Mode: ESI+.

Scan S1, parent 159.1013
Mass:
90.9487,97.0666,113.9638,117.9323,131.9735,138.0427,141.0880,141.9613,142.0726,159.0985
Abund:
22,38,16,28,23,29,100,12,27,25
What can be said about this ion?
The ion is C8H15O3+. This scan alone may not settle the call. Retention time: 113 s.

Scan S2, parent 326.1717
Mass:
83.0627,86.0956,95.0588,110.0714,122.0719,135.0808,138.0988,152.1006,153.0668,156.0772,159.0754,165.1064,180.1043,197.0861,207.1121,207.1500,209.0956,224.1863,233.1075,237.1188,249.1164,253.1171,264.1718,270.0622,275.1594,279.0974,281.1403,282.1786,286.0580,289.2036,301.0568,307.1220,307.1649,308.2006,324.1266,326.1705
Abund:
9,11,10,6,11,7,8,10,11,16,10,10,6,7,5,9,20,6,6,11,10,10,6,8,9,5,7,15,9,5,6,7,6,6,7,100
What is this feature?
Low-mass fragments fit 86.0956 C5H12N+. Often a marker: 86.0956 (leucine or isoleucine immonium); isomers are possible. Ranked ion formulas (unconfirmed): C15H24N3O5+ (score 0.10, explains 57%). Retention time: 119 s.

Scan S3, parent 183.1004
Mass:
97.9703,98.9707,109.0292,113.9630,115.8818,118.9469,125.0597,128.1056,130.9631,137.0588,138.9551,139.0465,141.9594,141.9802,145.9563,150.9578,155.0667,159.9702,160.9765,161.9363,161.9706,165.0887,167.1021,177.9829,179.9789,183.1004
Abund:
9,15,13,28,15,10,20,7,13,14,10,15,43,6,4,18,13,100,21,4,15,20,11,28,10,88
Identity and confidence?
The ion is C10H15O3+. This scan alone may not settle the call. Some main peaks are unassigned, so the spectrum may be mixed. Retention time: 111 s.

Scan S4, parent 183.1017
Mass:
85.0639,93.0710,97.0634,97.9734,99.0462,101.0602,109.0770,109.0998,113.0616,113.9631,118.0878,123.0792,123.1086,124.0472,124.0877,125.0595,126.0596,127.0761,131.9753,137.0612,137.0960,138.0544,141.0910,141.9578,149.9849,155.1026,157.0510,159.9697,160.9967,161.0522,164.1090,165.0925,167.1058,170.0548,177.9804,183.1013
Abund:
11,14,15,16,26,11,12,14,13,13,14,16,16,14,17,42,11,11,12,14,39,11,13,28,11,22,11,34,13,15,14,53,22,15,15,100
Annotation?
The ion is C10H15O3+. Retention time: 115 s.

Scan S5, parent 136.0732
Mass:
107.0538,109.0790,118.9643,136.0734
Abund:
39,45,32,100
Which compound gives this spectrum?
The ion is C6H11NNaO+. Another ion of the same compound would help confirm this. Retention time: 97 s.

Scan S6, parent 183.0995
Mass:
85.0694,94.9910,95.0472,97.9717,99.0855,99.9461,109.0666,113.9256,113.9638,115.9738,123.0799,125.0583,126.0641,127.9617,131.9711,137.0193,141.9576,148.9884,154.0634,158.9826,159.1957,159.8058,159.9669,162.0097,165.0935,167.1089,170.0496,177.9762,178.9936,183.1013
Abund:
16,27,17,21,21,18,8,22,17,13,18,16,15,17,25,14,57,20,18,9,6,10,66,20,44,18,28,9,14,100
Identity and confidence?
Likely inorganic or metal-containing ion. This scan alone may not settle the call. Retention time: 108 s.

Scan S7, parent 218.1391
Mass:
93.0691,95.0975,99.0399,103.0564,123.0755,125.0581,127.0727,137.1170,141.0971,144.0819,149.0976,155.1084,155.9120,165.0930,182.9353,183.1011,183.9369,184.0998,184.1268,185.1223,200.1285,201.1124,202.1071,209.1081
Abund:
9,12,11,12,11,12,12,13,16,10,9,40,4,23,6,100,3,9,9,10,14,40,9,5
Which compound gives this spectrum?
The ion is C10H20NO4+. This scan alone may not settle the call. Retention time: 116 s.

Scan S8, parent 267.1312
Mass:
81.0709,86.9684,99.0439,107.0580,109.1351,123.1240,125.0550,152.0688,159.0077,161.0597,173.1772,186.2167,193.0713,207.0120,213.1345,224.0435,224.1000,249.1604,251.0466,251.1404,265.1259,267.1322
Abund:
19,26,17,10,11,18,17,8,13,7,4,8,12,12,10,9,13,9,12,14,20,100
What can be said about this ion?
Low-mass fragments fit 81.0709 C6H9+. Retention time: 119 s.

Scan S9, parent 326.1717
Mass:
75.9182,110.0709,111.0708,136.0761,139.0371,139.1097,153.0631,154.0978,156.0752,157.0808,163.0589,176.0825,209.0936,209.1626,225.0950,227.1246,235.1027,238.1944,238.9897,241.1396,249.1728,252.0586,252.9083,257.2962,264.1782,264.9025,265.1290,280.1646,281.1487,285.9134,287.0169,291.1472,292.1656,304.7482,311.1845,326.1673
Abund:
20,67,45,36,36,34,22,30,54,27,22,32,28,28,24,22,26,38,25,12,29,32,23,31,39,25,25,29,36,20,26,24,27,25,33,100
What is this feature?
Precursor loses CH3NO to 281.1487, CH2O2 to 280.1646. Retention time: 110 s.

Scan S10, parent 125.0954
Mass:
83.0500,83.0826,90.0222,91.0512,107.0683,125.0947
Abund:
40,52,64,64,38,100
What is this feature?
Ion formula probably C8H13O+. Another ion of the same compound would help confirm this. Retention time: 88 s.

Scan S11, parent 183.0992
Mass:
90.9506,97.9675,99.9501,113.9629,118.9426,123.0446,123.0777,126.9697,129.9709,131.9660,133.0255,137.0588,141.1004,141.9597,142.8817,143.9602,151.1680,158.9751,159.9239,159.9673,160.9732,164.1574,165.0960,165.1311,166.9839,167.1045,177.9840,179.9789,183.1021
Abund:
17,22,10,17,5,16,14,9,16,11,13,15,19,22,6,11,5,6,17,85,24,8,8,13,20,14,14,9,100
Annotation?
Likely inorganic or metal-containing ion. This scan alone may not settle the call. Retention time: 107 s.

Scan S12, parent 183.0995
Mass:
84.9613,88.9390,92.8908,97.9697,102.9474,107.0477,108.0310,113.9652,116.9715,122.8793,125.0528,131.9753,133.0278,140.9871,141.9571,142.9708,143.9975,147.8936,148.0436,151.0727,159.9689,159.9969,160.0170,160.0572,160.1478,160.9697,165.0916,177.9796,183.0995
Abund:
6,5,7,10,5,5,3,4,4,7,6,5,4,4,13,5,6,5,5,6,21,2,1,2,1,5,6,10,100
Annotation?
Likely inorganic or metal-containing ion. This scan alone may not settle the call. Retention time: 99 s.

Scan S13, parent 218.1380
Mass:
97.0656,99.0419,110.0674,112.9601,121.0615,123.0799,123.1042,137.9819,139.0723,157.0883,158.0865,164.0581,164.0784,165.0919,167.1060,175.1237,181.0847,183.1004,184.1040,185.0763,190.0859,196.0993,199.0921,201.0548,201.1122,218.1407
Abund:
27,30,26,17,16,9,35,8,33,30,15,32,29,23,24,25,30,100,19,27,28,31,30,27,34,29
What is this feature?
Ion formula probably C10H20NO4+. Some main peaks are unassigned, so the spectrum may be mixed. Retention time: 112 s.

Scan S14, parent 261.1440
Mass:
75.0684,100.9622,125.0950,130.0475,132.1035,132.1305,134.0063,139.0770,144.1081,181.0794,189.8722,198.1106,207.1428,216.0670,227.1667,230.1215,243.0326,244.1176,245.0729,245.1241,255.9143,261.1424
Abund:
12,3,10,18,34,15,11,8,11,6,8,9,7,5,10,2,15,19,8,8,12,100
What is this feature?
Ion formula probably C11H21N2O5+. Retention time: 97 s.

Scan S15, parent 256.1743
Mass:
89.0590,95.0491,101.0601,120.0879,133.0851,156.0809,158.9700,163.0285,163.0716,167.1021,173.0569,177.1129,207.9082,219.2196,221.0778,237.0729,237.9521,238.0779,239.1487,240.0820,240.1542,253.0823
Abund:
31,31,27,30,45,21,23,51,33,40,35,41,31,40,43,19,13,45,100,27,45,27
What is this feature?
The ion is C10H26NO6+. This scan alone may not settle the call. Some main peaks are unassigned, so the spectrum may be mixed. Retention time: 112 s.

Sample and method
Species: Homo sapiens
Instrument: maXis
Clinical group: healthy
Time: week 9
Treatment: personal products resumed
Method: C18 positive ESI, maXis Q-TOF
Material: skin swab, Face
Project: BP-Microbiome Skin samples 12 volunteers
